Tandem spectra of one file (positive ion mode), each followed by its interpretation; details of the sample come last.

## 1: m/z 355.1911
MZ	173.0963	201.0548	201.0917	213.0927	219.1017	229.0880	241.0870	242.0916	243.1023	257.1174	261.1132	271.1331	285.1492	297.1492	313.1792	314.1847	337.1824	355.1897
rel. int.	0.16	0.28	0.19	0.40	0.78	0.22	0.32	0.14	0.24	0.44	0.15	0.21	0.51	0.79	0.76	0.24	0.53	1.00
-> Ion C22H27O4+, likely [M+H]+ of C22H26O4; structure open. Eluted at 415 s.
Candidates for C22H26O4 [M+H]+, with the chance of each: Cannabinolic acid, CCCCCc1cc2c(c(O)c1C(=O)O)-c1cc(C)ccc1C(C)(C)O2, p=0.05; C=C1Oc2cc(CCCCC)c3c(c2C2C=C(C)CCC12)OCOC3=O, p=0.05; other, p=0.90
Annotated peaks: 173.0963 C12H13O+ (C10H14O3 lost); 201.0548 C12H9O3+ (C10H18O lost); 201.0917 C13H13O2+ (C9H14O2 lost); 219.1017 C13H15O3+ (C9H12O lost); 241.0870 C15H13O3+ (C7H14O lost); 243.1023 C15H15O3+ (C7H12O lost); 257.1174 C16H17O3+ (C6H10O lost); 261.1132 C15H17O4+ (C7H10 lost); 271.1331 C17H19O3+ (C5H8O lost); 285.1492 C18H21O3+ (C4H6O lost); 297.1492 C19H21O3+ (C3H6O lost); 313.1792 C20H25O3+ (C2H2O lost); 355.1897 C22H27O4+ (precursor)

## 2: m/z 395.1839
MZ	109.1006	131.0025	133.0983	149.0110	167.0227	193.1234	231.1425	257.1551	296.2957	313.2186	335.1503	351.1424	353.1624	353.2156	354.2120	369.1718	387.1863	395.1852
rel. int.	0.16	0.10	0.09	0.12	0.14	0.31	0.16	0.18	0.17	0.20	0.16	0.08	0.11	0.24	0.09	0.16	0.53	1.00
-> Composition C22H28NaO5+; not identified further. Another ion of the same compound would help confirm this. Some main peaks are unassigned, so the spectrum may be mixed. Eluted at 417 s.

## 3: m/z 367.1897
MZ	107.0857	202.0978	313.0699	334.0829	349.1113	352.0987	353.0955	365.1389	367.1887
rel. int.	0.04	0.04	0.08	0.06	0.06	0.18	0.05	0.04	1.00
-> Composition C21H28NaO4+; not identified further. Another ion of the same compound would help confirm this. Eluted at 423 s.

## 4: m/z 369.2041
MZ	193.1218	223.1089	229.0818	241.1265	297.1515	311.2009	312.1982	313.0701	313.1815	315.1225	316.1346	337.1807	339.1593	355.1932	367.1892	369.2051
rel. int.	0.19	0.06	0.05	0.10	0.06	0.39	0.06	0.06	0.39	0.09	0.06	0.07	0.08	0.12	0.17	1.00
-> Formula candidates: C23H29O4+ 0.19. Eluted at 430 s.

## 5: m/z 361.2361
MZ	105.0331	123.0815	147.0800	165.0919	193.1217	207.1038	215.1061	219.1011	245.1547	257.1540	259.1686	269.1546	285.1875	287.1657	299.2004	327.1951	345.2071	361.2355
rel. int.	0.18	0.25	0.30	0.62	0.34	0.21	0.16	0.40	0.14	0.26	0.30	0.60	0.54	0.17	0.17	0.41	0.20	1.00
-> Ion formula probably C22H33O4+. This spectrum alone may not be enough to confirm it. Eluted at 433 s.
Annotated peaks: 105.0331 C7H5O+; 123.0815 C8H11O+; 147.0800 C10H11O+; 165.0919 C10H13O2+ (C12H20O2 lost); 193.1217 C12H17O2+ (C10H16O2 lost); 215.1061 C14H15O2+ (C8H18O2 lost); 219.1011 C13H15O3+ (C9H18O lost); 245.1547 C16H21O2+ (C6H12O2 lost); 257.1540 C17H21O2+ (C5H12O2 lost); 259.1686 C17H23O2+ (C5H10O2 lost); 287.1657 C18H23O3+ (C4H10O lost); 299.2004 C20H27O2+ (C2H6O2 lost); 327.1951 C21H27O3+ (CH6O lost); 345.2071 C21H29O4+ (CH4 lost); 361.2355 C22H33O4+ (precursor)

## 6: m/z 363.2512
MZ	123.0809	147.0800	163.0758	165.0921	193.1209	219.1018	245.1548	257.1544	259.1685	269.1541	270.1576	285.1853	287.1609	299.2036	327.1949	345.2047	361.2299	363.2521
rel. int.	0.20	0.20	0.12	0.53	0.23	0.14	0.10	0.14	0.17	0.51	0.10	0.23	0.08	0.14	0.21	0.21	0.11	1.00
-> Ion formula probably C22H35O4+. This spectrum alone may not be enough to confirm it. Eluted at 434 s.
Candidates for C22H34O4 [M+H]+, with the chance of each: CC1C(=O)OC2CC3C4CCC5CC(O)C(O)CC5(C)C4CCC3(C)C21, p=0.08; CC(C(=O)O)C1CCC2C3CCC4CC(O)CCC4(C)C3C(=O)CC12C, p=0.04; other, p=0.88
Annotated peaks: 123.0809 C8H11O+; 147.0800 C10H11O+; 163.0758 C10H11O2+; 165.0921 C10H13O2+ (C12H22O2 lost); 219.1018 C13H15O3+ (C9H20O lost); 245.1548 C16H21O2+ (C6H14O2 lost); 259.1685 C17H23O2+ (C5H12O2 lost); 285.1853 C19H25O2+ (C3H10O2 lost); 363.2521 C22H35O4+ (precursor)

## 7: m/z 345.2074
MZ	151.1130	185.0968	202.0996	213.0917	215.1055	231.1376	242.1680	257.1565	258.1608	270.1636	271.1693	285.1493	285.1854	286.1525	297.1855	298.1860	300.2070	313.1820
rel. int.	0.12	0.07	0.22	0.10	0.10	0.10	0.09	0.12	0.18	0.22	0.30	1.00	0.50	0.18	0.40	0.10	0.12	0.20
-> Ion C21H29O4+, likely [M+H]+ of C21H28O4; structure open. Eluted at 454 s.
Candidates for C21H28O4 [M+H]+, with the chance of each: COc1ccc(OC)c2c1CC1C(OC(C)=O)C(C)=CCC1C2(C)C, p=0.15; other, p=0.85
Annotated peaks: 185.0968 C13H13O+ (C8H16O3 lost); 202.0996 C13H14O2+•; 213.0917 C14H13O2+ (C7H16O2 lost); 215.1055 C14H15O2+ (C7H14O2 lost); 231.1376 C15H19O2+ (C6H10O2 lost); 258.1608 C17H22O2+•; 271.1693 C18H23O2+ (C3H6O2 lost); 285.1493 C18H21O3+ (C3H8O lost); 285.1854 C19H25O2+ (C2H4O2 lost); 297.1855 C20H25O2+ (CH4O2 lost); 300.2070 C20H28O2+•; 313.1820 C20H25O3+ (CH4O lost)

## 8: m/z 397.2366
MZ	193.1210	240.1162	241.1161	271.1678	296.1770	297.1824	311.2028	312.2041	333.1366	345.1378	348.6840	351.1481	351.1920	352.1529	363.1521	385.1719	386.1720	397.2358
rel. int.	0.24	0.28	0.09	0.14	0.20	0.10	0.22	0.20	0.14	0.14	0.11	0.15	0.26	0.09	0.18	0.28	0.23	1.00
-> Ion formula probably C23H34NaO4+. Another ion of the same compound would help confirm this. Eluted at 457 s.

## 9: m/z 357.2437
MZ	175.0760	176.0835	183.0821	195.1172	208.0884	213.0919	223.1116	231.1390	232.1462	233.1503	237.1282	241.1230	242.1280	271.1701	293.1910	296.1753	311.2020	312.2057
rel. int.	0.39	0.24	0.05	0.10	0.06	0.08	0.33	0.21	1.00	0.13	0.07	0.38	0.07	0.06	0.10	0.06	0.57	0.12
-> Ion formula probably C23H33O3+. Eluted at 458 s.
Candidates for C23H34O4 [M+H-H2O]+, with the chance of each: 10-O-Ethylcannabitriol, CCCCCc1cc(O)c2c(c1)OC(C)(C)C1=C2C(OCC)C(C)(O)CC1, p=0.30; other, p=0.70
Annotated peaks: 175.0760 C11H11O2+ (C12H22O lost); 176.0835 C11H12O2+•; 195.1172 C15H15+ (C8H18O3 lost); 213.0919 C14H13O2+ (C9H20O lost); 231.1390 C15H19O2+ (C8H14O lost); 232.1462 C15H20O2+•; 241.1230 C16H17O2+ (C7H16O lost); 271.1701 C18H23O2+ (C5H10O lost); 293.1910 C21H25O+ (C2H8O2 lost); 311.2020 C21H27O2+ (C2H6O lost)

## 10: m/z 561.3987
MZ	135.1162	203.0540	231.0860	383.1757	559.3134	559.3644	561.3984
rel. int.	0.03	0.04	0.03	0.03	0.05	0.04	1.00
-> Composition C28H58NaO9+; not identified further. Another ion of the same compound would help confirm this. Eluted at 466 s.

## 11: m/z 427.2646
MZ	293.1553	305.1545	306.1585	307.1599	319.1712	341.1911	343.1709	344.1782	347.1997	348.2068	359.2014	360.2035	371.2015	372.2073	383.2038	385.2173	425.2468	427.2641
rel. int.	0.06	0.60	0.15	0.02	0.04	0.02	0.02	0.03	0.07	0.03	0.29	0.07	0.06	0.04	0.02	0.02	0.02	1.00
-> Neutral losses: C4H8 to 371.2015, C5H8 to 359.2014. Formula candidates: C30H35O2+ 0.46. Eluted at 467 s.

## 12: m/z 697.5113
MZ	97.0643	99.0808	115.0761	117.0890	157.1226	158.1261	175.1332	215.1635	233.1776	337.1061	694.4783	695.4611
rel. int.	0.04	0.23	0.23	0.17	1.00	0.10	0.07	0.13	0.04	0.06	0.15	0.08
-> Low-mass fragments fit 115.0761 C6H11O2+, 99.0808 C6H11O+. Eluted at 467 s.

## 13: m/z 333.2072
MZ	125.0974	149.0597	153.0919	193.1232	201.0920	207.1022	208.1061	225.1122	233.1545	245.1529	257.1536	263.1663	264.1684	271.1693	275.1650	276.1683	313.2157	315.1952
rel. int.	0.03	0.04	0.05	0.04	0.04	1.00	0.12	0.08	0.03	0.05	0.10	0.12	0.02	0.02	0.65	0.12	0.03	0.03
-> Tentatively Cannabichromanon, CCCCCc1cc(O)c2c(c1)OC(C)(C)C(CCC(C)=O)C2=O (C20H28O4, [M+H]+). Eluted at 480 s.
Candidates for C20H28O4 [M+H]+, with the chance of each: Cannabichromanon, CCCCCc1cc(O)c2c(c1)OC(C)(C)C(CCC(C)=O)C2=O, p=0.51; other, p=0.49
Annotated peaks: 153.0919 C9H13O2+ (C11H16O2 lost); 201.0920 C13H13O2+ (C7H16O2 lost); 207.1022 C12H15O3+ (C8H14O lost); 225.1122 C12H17O4+ (C8H12 lost); 245.1529 C16H21O2+ (C4H8O2 lost); 257.1536 C17H21O2+ (C3H8O2 lost); 275.1650 C17H23O3+ (C3H6O lost)

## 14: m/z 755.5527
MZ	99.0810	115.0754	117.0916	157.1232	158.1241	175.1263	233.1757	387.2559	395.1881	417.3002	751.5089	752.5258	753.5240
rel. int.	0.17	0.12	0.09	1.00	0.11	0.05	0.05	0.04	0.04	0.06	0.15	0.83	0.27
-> Low-mass fragments fit 157.1232 C9H17O2+, 117.0916 C6H13O2+, 99.0810 C6H11O+. Eluted at 484 s.

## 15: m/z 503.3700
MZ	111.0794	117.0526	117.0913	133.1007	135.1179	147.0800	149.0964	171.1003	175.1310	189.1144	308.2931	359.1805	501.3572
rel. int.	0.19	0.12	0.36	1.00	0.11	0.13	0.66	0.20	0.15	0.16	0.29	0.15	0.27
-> Low-mass fragments fit 135.1179 C10H15+, 133.1007 C10H13+. Eluted at 489 s.

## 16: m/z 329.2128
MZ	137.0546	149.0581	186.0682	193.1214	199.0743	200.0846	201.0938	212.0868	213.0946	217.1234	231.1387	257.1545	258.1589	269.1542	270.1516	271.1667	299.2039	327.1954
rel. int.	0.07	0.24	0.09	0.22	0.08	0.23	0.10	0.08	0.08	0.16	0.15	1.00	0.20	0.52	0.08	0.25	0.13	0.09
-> Ion formula probably C21H29O3+. Eluted at 494 s.
Candidates for C21H28O3 [M+H]+, with the chance of each: Cannabicoumaronone, CCCCCc1cc2c3c(coc3c1)C(CCC(C)=O)C(C)(C)O2, p=0.16; Cc1c2c(c3c4c1C(C1OC1(C)C)CC(C)C4CCC3C)OCO2, p=0.04; other, p=0.80
Annotated peaks: 193.1214 C12H17O2+ (C9H12O lost); 199.0743 C13H11O2+ (C8H18O lost); 217.1234 C14H17O2+ (C7H12O lost); 231.1387 C15H19O2+ (C6H10O lost); 257.1545 C17H21O2+ (C4H8O lost); 269.1542 C18H21O2+ (C3H8O lost)

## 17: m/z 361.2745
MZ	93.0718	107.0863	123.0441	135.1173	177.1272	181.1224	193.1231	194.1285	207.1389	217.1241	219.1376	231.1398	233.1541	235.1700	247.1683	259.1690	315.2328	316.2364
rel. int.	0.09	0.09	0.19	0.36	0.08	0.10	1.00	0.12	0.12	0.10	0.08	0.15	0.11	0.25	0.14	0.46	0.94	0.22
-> Neutral losses: C2H6O to 315.2328. Formula candidates: C23H37O3+ 0.76. Under C23H37O3+: main product ions: 315.2328 C21H31O2+, 259.1690 C17H23O2+, 247.1683 C16H23O2+, 235.1700 C15H23O2+, 233.1541 C15H21O2+, 219.1376 C14H19O2+, 207.1389 C13H19O2+, 193.1231 C12H17O2+, 181.1224 C11H17O2+, 177.1272 C12H17O+, 135.1173 C10H15+, 123.0441 C7H7O2+, 107.0863 C8H11+. Eluted at 497 s.

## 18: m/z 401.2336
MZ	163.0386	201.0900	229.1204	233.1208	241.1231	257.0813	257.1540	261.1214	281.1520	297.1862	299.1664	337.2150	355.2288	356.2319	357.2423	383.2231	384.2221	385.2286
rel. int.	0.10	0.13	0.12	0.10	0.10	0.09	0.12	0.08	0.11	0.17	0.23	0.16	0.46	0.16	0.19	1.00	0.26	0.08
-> Ion C24H33O5+, likely [M+H]+ of C24H32O5; structure open. Eluted at 505 s.
Annotated peaks: 163.0386 C9H7O3+; 201.0900 C13H13O2+; 241.1231 C16H17O2+ (C8H16O3 lost); 257.0813 C15H13O4+ (C9H20O lost); 257.1540 C17H21O2+ (C7H12O3 lost); 281.1520 C19H21O2+ (C5H12O3 lost); 297.1862 C20H25O2+ (C4H8O3 lost); 337.2150 C23H29O2+ (CH2O2 + H2O lost); 355.2288 C23H31O3+ (CH2O2 lost); 357.2423 C23H33O3+ (CO2 lost); 383.2231 C24H31O4+ (H2O lost)

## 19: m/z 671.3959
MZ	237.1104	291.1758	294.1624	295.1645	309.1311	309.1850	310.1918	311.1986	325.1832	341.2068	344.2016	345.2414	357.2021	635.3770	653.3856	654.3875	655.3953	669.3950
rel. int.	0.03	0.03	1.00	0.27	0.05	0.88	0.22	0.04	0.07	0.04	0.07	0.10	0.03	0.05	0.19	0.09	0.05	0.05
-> Neutral losses: H2O to 653.3856. Formula candidates: C34H59N2O9S+ 0.13. Eluted at 517 s.

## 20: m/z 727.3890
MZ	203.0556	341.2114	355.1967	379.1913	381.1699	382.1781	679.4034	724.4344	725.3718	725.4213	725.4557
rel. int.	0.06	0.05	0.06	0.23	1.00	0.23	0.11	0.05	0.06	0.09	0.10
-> Formula candidates: C37H59O14+ 0.15. Eluted at 561 s.

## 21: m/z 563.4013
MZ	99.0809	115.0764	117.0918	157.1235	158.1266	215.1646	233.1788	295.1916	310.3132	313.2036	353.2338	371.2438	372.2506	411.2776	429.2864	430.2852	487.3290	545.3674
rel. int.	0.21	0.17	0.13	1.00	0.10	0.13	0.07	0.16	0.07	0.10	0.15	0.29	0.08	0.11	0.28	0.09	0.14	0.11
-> Low-mass fragments fit 117.0918 C6H13O2+, 115.0764 C6H11O2+, 99.0809 C6H11O+. Eluted at 568 s.

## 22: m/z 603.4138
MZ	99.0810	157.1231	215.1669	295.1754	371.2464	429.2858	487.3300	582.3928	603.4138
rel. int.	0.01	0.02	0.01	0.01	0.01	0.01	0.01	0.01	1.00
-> Low-mass fragments fit 157.1231 C9H17O2+, 99.0810 C6H11O+. Eluted at 580 s.

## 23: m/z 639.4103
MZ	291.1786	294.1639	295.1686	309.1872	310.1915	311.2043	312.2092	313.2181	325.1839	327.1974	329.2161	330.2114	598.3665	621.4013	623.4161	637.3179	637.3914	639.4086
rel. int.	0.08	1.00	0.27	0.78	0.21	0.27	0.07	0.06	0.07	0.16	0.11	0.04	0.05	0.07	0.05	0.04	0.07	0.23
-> Formula candidates: C39H59O5S+ 0.08. Eluted at 585 s.

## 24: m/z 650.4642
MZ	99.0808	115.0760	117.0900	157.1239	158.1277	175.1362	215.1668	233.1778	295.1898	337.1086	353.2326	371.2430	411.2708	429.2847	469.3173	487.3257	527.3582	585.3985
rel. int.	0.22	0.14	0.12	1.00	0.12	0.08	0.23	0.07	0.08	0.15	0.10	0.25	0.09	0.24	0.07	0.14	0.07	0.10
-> Low-mass fragments fit 115.0760 C6H11O2+, 99.0808 C6H11O+. Eluted at 603 s.

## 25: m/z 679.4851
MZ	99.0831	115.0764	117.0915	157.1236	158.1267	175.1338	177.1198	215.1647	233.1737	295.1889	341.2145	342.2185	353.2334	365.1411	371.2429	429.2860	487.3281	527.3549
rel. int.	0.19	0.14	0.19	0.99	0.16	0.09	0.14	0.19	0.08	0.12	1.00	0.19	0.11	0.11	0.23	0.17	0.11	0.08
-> Low-mass fragments fit 117.0915 C6H13O2+, 115.0764 C6H11O2+. Eluted at 613 s.

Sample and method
Source given for the study: food metagenome
Mass spectrometer: maXis
Study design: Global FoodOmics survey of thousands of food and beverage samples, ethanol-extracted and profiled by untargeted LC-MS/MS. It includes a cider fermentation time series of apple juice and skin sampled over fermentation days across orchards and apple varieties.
Material: beverage
Method: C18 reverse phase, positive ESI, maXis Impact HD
Extract: ethanol-water
Dataset: GFOP - Food - Plate1-26;28
MassIVE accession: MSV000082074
